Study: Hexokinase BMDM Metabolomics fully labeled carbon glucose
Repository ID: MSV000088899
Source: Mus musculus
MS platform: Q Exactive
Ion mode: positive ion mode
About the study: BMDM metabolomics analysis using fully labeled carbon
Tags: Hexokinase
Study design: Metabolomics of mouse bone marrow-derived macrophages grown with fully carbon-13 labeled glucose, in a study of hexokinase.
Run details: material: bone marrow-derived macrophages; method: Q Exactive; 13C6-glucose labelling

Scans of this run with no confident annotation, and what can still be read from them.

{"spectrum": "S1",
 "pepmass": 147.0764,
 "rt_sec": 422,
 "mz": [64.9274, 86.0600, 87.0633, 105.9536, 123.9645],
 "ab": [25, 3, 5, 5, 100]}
Ion C5H11N2O3+, likely [M+H]+ of C5H10N2O3; structure open. Much of the strong signal is not assigned to this ion.

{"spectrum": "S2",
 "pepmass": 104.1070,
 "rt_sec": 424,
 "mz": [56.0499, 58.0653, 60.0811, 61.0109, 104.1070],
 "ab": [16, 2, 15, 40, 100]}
The ion is C5H14NO+.

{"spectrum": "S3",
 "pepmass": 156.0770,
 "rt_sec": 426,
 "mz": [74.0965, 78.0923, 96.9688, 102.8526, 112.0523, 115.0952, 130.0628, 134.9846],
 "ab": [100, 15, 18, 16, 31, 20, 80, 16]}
Tentative composition C6H10N3O2+. A better scan would help confirm this.

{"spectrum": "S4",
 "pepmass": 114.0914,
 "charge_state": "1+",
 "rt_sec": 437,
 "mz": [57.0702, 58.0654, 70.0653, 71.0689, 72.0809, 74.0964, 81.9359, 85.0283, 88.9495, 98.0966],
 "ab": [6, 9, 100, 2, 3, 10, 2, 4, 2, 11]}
[M+H]+ of C6H11NO; best candidate, uncertain: 2,4,5-trimethyl-2,5-dihydro-1,3-oxazole, CC1=NC(C)OC1C.
Structure candidates for C6H11NO [M+H]+, most likely first: 0.63 2,4,5-trimethyl-2,5-dihydro-1,3-oxazole, CC1=NC(C)OC1C | 0.37 none of these
Peaks: 70.0653 C4H8N+ | 58.0654 C3H8N+ | 57.0702 C4H9+

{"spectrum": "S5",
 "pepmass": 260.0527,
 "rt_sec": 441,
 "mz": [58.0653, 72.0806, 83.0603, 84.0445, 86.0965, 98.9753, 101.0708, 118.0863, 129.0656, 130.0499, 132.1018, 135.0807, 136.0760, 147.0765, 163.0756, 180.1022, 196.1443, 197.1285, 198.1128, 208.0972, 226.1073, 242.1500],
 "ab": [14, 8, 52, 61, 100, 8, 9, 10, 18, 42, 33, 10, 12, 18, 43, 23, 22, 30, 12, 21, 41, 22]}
By mass alone: 136.0760 C8H10NO+, 135.0807 C9H11O+, 130.0499 C5H8NO3+, 129.0656 C5H9N2O2+, 118.0863 C5H12NO2+, 101.0708 C4H9N2O+, 84.0445 C4H6NO+, 83.0603 C4H7N2+, 72.0806 C4H10N+, 58.0653 C3H8N+.

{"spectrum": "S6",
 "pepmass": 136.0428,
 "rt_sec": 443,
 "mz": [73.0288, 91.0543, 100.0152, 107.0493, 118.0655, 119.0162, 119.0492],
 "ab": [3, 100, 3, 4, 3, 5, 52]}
Tentative composition C4H10NO2S+. The call may need more than this one scan. Much of the strong signal is not assigned to this ion.

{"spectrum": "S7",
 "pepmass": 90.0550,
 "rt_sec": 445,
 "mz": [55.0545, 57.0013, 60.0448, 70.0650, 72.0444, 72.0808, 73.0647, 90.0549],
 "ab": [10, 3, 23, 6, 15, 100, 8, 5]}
Ion C3H8NO2+, likely [M+H]+ of C3H7NO2; structure open. Much of the strong signal is not assigned to this ion.

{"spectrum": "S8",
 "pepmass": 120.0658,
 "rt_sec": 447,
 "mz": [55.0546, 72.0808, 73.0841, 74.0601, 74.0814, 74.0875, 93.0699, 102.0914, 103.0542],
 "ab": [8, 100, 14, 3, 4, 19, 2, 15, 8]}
The ion is C4H10NO3+.

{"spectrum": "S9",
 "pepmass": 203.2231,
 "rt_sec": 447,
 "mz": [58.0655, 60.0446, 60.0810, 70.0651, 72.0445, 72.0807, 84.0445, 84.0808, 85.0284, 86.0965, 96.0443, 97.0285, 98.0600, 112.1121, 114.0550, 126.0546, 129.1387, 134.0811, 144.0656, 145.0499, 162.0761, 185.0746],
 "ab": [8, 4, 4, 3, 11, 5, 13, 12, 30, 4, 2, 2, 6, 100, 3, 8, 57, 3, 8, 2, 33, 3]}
Spermine, NCCCNCCCCNCCCN; C10H26N4, [M+H]+. No standard was run. Much of the strong signal is not assigned to this ion.

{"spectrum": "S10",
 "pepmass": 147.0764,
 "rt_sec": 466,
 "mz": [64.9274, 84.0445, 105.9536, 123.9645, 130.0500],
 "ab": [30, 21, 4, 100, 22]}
The ion is C5H11N2O3+. Much of the strong signal is not assigned to this ion.

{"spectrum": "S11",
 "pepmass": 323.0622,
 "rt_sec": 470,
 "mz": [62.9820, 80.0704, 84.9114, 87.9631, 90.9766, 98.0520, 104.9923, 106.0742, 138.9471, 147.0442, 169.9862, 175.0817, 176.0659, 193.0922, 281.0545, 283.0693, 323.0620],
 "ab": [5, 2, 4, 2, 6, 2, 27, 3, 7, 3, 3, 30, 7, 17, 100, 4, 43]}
Likely inorganic or metal-containing ion. A better scan would help confirm this.

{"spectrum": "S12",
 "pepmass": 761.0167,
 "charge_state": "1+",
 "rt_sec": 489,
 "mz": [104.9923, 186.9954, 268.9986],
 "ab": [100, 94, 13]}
Probably not a sample metabolite as such: salt cluster ion, C18H27O18Na10+.

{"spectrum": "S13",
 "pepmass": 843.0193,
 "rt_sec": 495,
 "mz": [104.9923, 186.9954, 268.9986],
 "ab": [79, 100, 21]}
Probably not a sample metabolite as such: salt cluster ion, C20H30O20Na11+.

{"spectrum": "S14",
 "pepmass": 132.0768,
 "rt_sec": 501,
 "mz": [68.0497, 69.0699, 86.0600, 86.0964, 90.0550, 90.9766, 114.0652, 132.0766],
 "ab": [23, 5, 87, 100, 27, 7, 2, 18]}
The ion is C4H10N3O2+.

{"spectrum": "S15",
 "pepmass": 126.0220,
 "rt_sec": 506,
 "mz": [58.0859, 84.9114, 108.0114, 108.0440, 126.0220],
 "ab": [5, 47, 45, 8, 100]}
The ion is C2H8NO3S+.

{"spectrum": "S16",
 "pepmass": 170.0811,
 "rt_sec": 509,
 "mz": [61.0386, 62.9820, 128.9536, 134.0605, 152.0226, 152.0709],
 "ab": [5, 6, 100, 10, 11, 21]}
The ion is C8H12NO3+. Much of the strong signal is not assigned to this ion.

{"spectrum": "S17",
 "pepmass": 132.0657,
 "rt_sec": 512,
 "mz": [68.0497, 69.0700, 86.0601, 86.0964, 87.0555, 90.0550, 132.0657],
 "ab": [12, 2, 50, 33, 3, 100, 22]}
[M+H]+ of C5H9NO3, probably N-acetylalanine, CC(=O)NC(C)C(=O)O. Likely class: Carboxylic acids and derivatives.
Structure candidates for C5H9NO3 [M+H]+, most likely first: 0.74 N-acetylalanine, CC(=O)NC(C)C(=O)O | 0.26 none of these
Peaks: 132.0657 C5H10NO3+ precursor | 90.0550 C3H8NO2+ | 86.0601 C4H8NO+ | 68.0497 C4H6N+

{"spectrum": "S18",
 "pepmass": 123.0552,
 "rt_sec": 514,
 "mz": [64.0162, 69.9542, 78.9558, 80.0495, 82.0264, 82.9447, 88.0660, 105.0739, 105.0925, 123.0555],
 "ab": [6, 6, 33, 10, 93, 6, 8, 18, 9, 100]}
The ion is C6H7N2O+. Much of the strong signal is not assigned to this ion.

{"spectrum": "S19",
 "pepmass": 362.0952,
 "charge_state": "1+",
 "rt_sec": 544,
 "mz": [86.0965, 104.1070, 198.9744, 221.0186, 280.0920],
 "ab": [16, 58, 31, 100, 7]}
By mass alone: 104.1070 C5H14NO+, 86.0965 C5H12N+. Ranked ion formulas (unconfirmed): C16H22NNaO3PS+ 0.11.

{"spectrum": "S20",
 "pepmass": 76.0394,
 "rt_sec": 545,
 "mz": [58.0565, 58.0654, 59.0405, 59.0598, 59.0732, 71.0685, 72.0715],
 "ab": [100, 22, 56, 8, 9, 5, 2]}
The ion is C2H6NO2+. Much of the strong signal is not assigned to this ion.

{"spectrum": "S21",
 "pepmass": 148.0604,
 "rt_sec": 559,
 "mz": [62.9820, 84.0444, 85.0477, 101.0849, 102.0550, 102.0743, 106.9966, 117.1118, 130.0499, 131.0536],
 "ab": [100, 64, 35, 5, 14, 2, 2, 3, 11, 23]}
[M+H]+ of C5H9NO4, probably glutamic acid, NC(CCC(=O)O)C(=O)O. Much of the strong signal is not assigned to this ion.

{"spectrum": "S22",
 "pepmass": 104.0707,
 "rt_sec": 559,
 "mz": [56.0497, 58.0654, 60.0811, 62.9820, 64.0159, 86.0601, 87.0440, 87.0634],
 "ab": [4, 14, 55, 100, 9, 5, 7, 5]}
Ion C4H10NO2+, likely [M+H]+ of C4H9NO2; structure open.
